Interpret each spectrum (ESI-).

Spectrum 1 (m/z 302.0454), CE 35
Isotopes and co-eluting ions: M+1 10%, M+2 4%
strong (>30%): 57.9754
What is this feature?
Best ion formula, uncertain: C10H12N3O6S-. A better scan would help confirm this. Estimated probability 0.72. Observed at 2.5 min.
Peaks:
- 57.9754: CNS-

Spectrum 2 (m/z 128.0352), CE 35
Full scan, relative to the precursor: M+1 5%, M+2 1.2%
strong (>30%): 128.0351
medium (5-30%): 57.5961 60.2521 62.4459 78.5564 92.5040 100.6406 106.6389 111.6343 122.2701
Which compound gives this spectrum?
The ion is C5H6NO3-. A better scan would help confirm this. Much of the strong signal is not assigned to this ion. Observed at 2.5 min.

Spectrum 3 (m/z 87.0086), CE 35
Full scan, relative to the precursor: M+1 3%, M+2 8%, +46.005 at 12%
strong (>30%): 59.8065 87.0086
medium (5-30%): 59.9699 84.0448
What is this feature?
Best ion formula, uncertain: C3H3O3-. A better scan would help confirm this. Observed at 2.5 min.

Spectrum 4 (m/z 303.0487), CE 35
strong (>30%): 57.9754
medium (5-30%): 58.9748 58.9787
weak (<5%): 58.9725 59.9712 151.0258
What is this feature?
Reads as inorganic or metal-containing ion. Estimated probability 0.80. Observed at 2.5 min.

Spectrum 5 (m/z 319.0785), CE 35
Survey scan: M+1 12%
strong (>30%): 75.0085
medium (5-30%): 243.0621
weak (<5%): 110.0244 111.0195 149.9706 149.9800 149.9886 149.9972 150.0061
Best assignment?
Best ion formula, uncertain: C11H15N2O9-. Estimated probability 0.89. Observed at 2.5 min.
Peaks:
- 243.0621: C9H11N2O6-
- 110.0244: C5H4NO2-
- 75.0085: C2H3O3-

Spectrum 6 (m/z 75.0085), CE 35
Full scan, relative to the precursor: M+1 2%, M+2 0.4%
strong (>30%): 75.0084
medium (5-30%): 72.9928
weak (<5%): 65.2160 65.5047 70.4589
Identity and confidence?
The ion is C2H3O3-. A better scan would help confirm this. Observed at 2.5 min.

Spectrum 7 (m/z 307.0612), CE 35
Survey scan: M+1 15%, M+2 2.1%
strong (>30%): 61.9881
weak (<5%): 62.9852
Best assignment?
Reads as inorganic or metal-containing ion. A better scan would help confirm this. Estimated probability 0.78. Observed at 2.6 min.

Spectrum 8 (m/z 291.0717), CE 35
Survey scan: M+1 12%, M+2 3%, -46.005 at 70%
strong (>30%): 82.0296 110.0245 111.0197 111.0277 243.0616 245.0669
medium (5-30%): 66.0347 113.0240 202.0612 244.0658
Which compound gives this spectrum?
Unknown. Observed at 2.6 min.

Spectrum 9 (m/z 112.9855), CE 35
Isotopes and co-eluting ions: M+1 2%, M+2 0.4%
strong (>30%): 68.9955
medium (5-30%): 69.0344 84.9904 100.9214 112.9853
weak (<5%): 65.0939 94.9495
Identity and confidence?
Likely Trifluoroacetic acid, O=C(O)C(F)(F)F (C2HF3O2, [M-H]-). Likely class: Carboxylic acids and derivatives. Estimated probability 0.81. Observed at 2.6 min.
Structure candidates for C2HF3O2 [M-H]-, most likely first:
- 81% Trifluoroacetic acid, O=C(O)C(F)(F)F
- 19% none of these
Peaks:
- 112.9853: precursor
- 84.9904: CF3O-
- 68.9955: CF3-

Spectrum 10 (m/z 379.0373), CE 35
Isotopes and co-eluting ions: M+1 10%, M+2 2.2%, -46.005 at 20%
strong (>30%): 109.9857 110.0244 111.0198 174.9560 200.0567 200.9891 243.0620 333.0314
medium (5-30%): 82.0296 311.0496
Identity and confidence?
Mass differences fit CH2O2 to 333.0314. Tentative formulas, best first: C13H16ClN2O7S-, score 0.10. Observed at 2.6 min.

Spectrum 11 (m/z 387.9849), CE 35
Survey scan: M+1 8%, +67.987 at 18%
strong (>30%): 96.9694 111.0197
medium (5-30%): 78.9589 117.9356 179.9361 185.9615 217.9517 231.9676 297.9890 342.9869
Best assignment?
Reads as inorganic or metal-containing ion. Estimated probability 0.80. Observed at 2.6 min.

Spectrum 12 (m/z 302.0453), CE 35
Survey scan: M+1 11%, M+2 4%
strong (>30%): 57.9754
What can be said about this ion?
Best ion formula, uncertain: C10H12N3O6S-. A better scan would help confirm this. Estimated probability 0.70. Observed at 2.6 min.
Peaks:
- 57.9754: CNS-

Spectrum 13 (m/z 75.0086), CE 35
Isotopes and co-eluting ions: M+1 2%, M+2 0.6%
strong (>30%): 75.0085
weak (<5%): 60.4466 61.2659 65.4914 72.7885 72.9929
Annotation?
The ion is C2H3O3-. A better scan would help confirm this. Observed at 2.6 min.

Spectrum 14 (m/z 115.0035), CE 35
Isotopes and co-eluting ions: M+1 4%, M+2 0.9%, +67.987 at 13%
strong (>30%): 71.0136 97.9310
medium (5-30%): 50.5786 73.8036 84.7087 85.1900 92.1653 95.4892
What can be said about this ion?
Likely Fumaric acid, O=C(O)C=CC(=O)O (C4H4O4, [M-H]-). Much of the strong signal is not assigned to this ion. Observed at 2.6 min.

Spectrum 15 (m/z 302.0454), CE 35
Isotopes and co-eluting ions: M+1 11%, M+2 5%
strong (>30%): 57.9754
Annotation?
Best ion formula, uncertain: C10H12N3O6S-. A better scan would help confirm this. Estimated probability 0.70. Observed at 2.7 min.
Peaks:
- 57.9754: CNS-

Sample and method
Organism: Homo sapiens
MS platform: Thermo Fusion Tribrid Orbitrap
Treatment: none (non-IBD control)
Clinical group: non-IBD control
Material: colon biopsy
Run details: chromatography: Reversed phase; ACQUITY UPLC CSH C18 (100 x 1 mm, 1.7 um); factor: Control; sample source: Biopsy
Dataset: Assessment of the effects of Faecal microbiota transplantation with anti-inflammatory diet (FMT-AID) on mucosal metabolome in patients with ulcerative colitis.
